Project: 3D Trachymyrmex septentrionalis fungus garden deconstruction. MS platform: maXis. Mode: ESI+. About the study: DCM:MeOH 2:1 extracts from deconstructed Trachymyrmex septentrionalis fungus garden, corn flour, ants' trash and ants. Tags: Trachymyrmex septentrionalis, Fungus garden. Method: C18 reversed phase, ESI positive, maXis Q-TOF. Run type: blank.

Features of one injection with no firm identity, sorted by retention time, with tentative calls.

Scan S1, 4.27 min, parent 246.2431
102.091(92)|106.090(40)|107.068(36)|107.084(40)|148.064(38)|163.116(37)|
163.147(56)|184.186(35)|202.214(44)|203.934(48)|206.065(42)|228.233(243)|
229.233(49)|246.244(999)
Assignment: Ion formula C14H32NO2+; adduct and structure open. A better scan would help confirm this.

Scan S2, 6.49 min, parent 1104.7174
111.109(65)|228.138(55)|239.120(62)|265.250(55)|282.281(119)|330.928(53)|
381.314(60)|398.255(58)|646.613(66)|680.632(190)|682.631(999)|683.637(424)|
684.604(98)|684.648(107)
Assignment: Best ion formula, uncertain: C54H107NO19P+. (p = 0.58).
Candidates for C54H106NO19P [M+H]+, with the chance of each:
MIPC-D (C24), CCCCCCCCCCCCCCCCCCCCCC(O)C(O)C(=O)NC(COP(=O)(O)OC1C(O)C(O)C(O)C(O)C1OC1OC(CO)C(O)C(O)C1O)C(O)C(O)CCCCCCCCCCCCCC: 0.38
other: 0.62
Peaks:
684.604 = C41H83NO4P+
682.631 = C42H85NO3P+
646.613 = C42H80NO3+
398.255 = C21H36NO6+
381.314 = C20H46O4P+
282.281 = C18H36NO+

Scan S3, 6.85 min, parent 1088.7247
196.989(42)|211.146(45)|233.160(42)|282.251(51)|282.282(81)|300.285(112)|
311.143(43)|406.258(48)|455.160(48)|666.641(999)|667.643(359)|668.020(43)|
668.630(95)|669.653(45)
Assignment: Best ion formula, uncertain: C54H107NO18P+. Likely class: Sphingolipids. (p = 0.73).
Peaks:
669.653 = C46H85O2+
666.641 = C42H84NO4+
282.282 = C18H36NO+
211.146 = C9H24O3P+

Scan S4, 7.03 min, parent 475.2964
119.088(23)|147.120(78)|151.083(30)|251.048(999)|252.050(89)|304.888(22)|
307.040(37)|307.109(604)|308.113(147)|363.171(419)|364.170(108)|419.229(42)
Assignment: Likely formula C28H43O4P ([M+H]+, ion C28H44O4P+). Likely class: Organic phosphoric acids and derivatives. (p = 0.89).
Candidates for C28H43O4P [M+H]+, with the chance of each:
bis(2,4-ditert-butylphenyl) hydrogen phosphate, CC(C)(C)c1ccc(OP(=O)(O)Oc2ccc(C(C)(C)C)cc2C(C)(C)C)c(C(C)(C)C)c1: 0.30
bis(2,6-ditert-butylphenyl) hydrogen phosphate, CC(C)(C)c1cccc(C(C)(C)C)c1OP(=O)(O)Oc1c(C(C)(C)C)cccc1C(C)(C)C: 0.07
CC(C)(C)CC(C)(C)c1ccc(OP(=O)(O)Oc2ccc(C(C)(C)CC(C)(C)C)cc2)cc1: 0.04
bis(3,5-ditert-butylphenyl) hydrogen phosphate, CC(C)(C)c1cc(OP(=O)(O)Oc2cc(C(C)(C)C)cc(C(C)(C)C)c2)cc(C(C)(C)C)c1: 0.03
other: 0.56
Peaks:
363.171 = C20H28O4P+
307.109 = C16H20O4P+
251.048 = C12H12O4P+

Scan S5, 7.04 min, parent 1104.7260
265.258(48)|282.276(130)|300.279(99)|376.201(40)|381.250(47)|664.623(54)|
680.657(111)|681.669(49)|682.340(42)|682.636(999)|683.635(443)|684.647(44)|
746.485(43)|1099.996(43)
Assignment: Tentatively MIPC-D (C24), CCCCCCCCCCCCCCCCCCCCCC(O)C(O)C(=O)NC(COP(=O)(O)OC1C(O)C(O)C(O)C(O)C1OC1OC(CO)C(O)C(O)C1O)C(O)C(O)CCCCCCCCCCCCCC or a related isomer (C54H106NO19P, [M+H]+). (p = 0.52).
Candidates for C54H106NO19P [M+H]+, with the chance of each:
MIPC-D (C24), CCCCCCCCCCCCCCCCCCCCCC(O)C(O)C(=O)NC(COP(=O)(O)OC1C(O)C(O)C(O)C(O)C1OC1OC(CO)C(O)C(O)C1O)C(O)C(O)CCCCCCCCCCCCCC: 0.10
other: 0.90
Peaks:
746.485 = C35H73NO13P+
684.647 = C42H87NO3P+
682.636 = C42H84NO5+
682.340 = C27H57NO16P+
680.657 = C43H86NO4+
664.623 = C42H82NO4+
381.250 = C18H37O8+

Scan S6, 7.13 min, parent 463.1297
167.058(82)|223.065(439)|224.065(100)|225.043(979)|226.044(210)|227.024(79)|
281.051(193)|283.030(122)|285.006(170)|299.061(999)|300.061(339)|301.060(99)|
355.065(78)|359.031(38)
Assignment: Formula: undetermined. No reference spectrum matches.

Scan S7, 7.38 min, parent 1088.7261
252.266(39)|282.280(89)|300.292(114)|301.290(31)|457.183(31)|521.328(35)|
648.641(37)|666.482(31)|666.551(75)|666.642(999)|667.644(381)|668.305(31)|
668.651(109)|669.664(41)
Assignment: Best ion formula, uncertain: C54H107NO18P+. Likely class: Sphingolipids. A better scan would help confirm this. (p = 0.72).
Candidates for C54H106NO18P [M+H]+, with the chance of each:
MIPC t18:0/24:0, CCCCCCCCCCCCCCCCCCCCCCC(O)C(=O)NC(COP(=O)(O)OC1C(O)C(O)C(O)C(O)C1OC1OC(CO)C(O)C(O)C1O)C(O)C(O)CCCCCCCCCCCCCC: 0.12
other: 0.88
Peaks:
666.642 = C42H84NO4+
666.551 = C36H76NO9+
300.292 = C18H38NO2+
282.280 = C18H36NO+

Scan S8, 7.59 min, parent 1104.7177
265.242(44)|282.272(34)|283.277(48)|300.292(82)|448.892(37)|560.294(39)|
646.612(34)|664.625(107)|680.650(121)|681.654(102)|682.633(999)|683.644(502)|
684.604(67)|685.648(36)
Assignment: Tentatively MIPC-D (C24), CCCCCCCCCCCCCCCCCCCCCC(O)C(O)C(=O)NC(COP(=O)(O)OC1C(O)C(O)C(O)C(O)C1OC1OC(CO)C(O)C(O)C1O)C(O)C(O)CCCCCCCCCCCCCC or a related isomer (C54H106NO19P, [M+H]+). (p = 0.52).
Candidates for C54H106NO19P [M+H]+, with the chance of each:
MIPC-D (C24), CCCCCCCCCCCCCCCCCCCCCC(O)C(O)C(=O)NC(COP(=O)(O)OC1C(O)C(O)C(O)C(O)C1OC1OC(CO)C(O)C(O)C1O)C(O)C(O)CCCCCCCCCCCCCC: 0.10
other: 0.90
Peaks:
684.604 = C41H83NO4P+
664.625 = C42H82NO4+
300.292 = C18H38NO2+

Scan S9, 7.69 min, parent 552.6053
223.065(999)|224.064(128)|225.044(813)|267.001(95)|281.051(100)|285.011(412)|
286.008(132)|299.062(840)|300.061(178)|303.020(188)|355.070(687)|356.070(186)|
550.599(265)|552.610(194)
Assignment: Likely siloxane background ion. (p = 0.95)

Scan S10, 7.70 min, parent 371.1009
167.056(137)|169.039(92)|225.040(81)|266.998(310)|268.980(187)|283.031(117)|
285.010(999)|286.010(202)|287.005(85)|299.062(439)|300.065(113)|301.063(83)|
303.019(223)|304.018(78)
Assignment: Likely siloxane background ion. (p = 0.95)

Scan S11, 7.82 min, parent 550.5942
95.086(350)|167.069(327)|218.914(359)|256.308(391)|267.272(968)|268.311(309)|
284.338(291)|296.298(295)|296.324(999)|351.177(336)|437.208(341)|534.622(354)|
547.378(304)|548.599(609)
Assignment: Best ion formula, uncertain: C37H76NO+. A better scan would help confirm this.

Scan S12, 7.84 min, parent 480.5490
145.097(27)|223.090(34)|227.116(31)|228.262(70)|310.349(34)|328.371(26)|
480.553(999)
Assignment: Best ion formula, uncertain: C33H70N+.

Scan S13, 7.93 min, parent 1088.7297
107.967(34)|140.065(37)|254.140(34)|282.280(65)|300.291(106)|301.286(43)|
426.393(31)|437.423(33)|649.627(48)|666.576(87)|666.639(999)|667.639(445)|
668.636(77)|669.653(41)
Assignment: Best ion formula, uncertain: C54H107NO18P+. Likely class: Sphingolipids. (p = 0.73).
Peaks:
669.653 = C46H85O2+
666.639 = C42H84NO4+
300.291 = C18H38NO2+
282.280 = C18H36NO+

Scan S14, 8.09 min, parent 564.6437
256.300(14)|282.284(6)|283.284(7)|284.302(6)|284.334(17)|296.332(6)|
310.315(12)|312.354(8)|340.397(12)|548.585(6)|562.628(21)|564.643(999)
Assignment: Ion formula C39H82N+; adduct and structure open.

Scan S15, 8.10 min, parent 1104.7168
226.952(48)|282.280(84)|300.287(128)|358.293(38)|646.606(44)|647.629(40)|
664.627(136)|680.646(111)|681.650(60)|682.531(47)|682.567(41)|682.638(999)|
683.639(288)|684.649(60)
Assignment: Best ion formula, uncertain: C54H107NO19P+. (p = 0.58).
Candidates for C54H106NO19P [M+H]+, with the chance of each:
MIPC-D (C24), CCCCCCCCCCCCCCCCCCCCCC(O)C(O)C(=O)NC(COP(=O)(O)OC1C(O)C(O)C(O)C(O)C1OC1OC(CO)C(O)C(O)C1O)C(O)C(O)CCCCCCCCCCCCCC: 0.20
other: 0.80
Peaks:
682.638 = C42H84NO5+
682.567 = C40H76NO7+
664.627 = C42H82NO4+
282.280 = C18H36NO+

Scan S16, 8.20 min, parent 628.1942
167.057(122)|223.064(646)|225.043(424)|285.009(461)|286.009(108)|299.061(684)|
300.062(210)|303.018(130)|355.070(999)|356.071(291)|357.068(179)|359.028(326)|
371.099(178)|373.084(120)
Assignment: Likely siloxane background ion. (p = 0.95)

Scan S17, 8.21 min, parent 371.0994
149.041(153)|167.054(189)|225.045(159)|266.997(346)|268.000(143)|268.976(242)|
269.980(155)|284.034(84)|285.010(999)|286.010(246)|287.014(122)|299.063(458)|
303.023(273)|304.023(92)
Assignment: Likely siloxane background ion. (p = 0.95)

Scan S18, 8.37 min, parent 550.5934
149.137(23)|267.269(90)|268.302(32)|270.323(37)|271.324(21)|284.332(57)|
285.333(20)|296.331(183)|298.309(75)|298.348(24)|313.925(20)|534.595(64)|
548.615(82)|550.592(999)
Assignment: Best ion formula, uncertain: C37H76NO+. (p = 0.60).
Peaks:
550.592 = C37H76NO+ precursor
298.348 = C20H44N+
296.331 = C20H42N+
284.332 = C19H42N+
268.302 = C18H38N+
267.269 = C18H35O+

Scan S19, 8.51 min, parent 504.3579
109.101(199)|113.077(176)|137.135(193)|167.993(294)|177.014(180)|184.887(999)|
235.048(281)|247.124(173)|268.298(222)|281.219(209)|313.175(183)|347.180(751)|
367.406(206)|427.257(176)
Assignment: Best ion formula, uncertain: C30H51NO3P+. A better scan would help confirm this. Much of the strong signal is not assigned to this ion.

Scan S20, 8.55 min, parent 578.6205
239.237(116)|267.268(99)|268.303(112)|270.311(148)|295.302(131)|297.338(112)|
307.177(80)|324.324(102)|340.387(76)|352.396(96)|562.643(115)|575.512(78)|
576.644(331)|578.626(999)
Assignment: Formula: undetermined. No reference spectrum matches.

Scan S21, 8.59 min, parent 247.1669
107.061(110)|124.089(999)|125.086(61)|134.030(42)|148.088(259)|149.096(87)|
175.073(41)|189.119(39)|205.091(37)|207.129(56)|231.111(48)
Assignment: Best ion formula, uncertain: C12H19N6+. The call may need more than this one scan. Much of the strong signal is not assigned to this ion.

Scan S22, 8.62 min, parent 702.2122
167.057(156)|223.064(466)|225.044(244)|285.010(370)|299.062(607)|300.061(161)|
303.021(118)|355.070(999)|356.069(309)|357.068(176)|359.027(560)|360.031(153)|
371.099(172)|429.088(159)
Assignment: Likely siloxane background ion. (p = 0.95)

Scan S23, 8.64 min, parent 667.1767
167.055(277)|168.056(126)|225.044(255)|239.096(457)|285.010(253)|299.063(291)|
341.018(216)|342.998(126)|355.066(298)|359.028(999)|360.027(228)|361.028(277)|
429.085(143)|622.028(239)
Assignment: Likely siloxane background ion. (p = 0.95)

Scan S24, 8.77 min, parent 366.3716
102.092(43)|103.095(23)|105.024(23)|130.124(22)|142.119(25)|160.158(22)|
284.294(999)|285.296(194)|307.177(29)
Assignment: Best ion formula, uncertain: C24H48NO+. A better scan would help confirm this. (p = 0.69).
Peaks:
284.294 = C18H38NO+ (C6H10 lost)
102.092 = C5H12NO+

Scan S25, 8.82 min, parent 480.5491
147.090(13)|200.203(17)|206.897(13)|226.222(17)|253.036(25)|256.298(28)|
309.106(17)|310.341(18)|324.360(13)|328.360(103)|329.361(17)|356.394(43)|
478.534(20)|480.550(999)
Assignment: Best ion formula, uncertain: C33H70N+.

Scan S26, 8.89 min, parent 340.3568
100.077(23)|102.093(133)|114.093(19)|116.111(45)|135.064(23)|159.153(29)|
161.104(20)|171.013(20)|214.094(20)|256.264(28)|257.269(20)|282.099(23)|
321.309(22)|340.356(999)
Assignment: Best ion formula, uncertain: C22H46NO+.

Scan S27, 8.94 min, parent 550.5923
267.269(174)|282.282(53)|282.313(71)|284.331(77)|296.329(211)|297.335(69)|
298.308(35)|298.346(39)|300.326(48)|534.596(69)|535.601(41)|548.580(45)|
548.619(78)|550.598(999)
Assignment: Best ion formula, uncertain: C37H76NO+.

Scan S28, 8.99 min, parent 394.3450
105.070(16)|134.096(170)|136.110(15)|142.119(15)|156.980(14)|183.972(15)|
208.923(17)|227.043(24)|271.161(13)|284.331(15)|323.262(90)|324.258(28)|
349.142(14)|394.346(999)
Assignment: Tentatively DODPA, CC(C)(C)CC(C)(C)c1ccc(Nc2ccc(C(C)(C)CC(C)(C)C)cc2)cc1 or a related isomer (C28H43N, [M+H]+). (p = 0.53).
Candidates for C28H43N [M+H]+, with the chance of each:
DODPA, CC(C)(C)CC(C)(C)c1ccc(Nc2ccc(C(C)(C)CC(C)(C)C)cc2)cc1: 0.38
other: 0.62
Peaks:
394.346 = C28H44N+ precursor
323.262 = C23H33N+•
134.096 = C9H12N+
105.070 = C8H9+

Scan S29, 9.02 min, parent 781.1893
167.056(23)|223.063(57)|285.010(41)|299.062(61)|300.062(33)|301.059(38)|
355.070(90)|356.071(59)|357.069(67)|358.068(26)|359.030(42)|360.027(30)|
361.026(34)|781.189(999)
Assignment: Likely siloxane background ion. (p = 0.95)
